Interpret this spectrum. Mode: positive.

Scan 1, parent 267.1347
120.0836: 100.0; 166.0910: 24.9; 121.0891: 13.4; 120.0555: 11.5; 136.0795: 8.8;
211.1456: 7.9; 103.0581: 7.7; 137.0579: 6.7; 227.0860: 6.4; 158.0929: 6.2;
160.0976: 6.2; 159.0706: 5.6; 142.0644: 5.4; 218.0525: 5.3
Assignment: Best ion formula, uncertain: C13H19N2O4+. This ion alone may not settle the call. Some main peaks are unassigned, so the spectrum may be mixed. It comes off at 1.0 min.

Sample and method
Source given for the study: animalia
Instrument: maXis
Preparation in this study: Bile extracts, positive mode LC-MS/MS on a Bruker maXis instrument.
Method: positive mode LC-MS/MS, maXis
Material: bile
Study: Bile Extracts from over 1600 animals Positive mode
Tags: Bile Acids, Animals, Bile Salts
MassIVE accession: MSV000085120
